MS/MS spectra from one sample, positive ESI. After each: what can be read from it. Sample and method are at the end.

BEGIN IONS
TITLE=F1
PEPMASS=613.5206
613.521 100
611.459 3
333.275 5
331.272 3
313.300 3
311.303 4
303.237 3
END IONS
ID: Best ion formula, uncertain: C38H70NaO4+. A better scan would help confirm this. Retention 666 s.

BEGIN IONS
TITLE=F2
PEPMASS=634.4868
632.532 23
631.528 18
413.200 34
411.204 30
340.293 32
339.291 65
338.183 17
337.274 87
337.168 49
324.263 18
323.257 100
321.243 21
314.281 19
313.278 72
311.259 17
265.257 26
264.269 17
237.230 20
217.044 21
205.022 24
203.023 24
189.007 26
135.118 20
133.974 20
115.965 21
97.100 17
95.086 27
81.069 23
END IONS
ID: Low-mass fragments fit 135.118 C10H15+, 97.100 C7H13+. No formula scored well. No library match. Retention 698 s.

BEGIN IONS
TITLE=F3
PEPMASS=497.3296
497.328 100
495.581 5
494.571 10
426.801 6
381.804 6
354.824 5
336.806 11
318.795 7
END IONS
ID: Ion formula C29H46NaO5+; adduct and structure open. Another ion of the same compound would help confirm this. Retention 582 s.

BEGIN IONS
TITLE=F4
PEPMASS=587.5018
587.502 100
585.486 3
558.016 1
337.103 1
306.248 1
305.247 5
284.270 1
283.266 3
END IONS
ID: Best ion formula, uncertain: C36H68NaO4+. (p = 0.76). Retention 724 s.
Fragment ions: m/z 283.266 C18H35O2+; m/z 587.502 C36H68NaO4+ precursor

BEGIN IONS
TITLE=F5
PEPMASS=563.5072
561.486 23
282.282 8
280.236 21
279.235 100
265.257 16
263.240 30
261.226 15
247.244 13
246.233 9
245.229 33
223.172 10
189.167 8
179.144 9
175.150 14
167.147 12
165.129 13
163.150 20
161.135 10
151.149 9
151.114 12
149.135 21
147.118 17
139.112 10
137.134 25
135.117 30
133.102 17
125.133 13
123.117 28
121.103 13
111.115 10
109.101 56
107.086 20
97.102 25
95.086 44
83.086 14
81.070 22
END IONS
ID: Best ion formula, uncertain: C36H67O4+. Class: Fatty Acyls. (p = 0.89). Retention 649 s.
Fragment ions: m/z 81.070 C6H9+; m/z 83.086 C6H11+; m/z 95.086 C7H11+; m/z 97.102 C7H13+; m/z 107.086 C8H11+; m/z 109.101 C8H13+; m/z 111.115 C8H15+; m/z 121.103 C9H13+; m/z 123.117 C9H15+; m/z 125.133 C9H17+; m/z 133.102 C10H13+; m/z 135.117 C10H15+; m/z 137.134 C10H17+; m/z 139.112 C9H15O+; m/z 147.118 C11H15+; m/z 149.135 C11H17+; m/z 151.114 C10H15O+; m/z 151.149 C11H19+; m/z 163.150 C12H19+; m/z 165.129 C11H17O+; m/z 175.150 C13H19+; m/z 179.144 C12H19O+; m/z 223.172 C14H23O2+; m/z 245.229 C18H29+; m/z 247.244 C18H31+; m/z 263.240 C18H31O+; m/z 265.257 C18H33O+; m/z 279.235 C18H31O2+

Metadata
Species: Homo sapiens
Mass spectrometer: maXis
Preparation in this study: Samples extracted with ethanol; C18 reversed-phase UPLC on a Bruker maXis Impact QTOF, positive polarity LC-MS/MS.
Material: feces
Clinical group: healthy late preterm infant
Method: C18 RP-UPLC maXis Impact positive mode
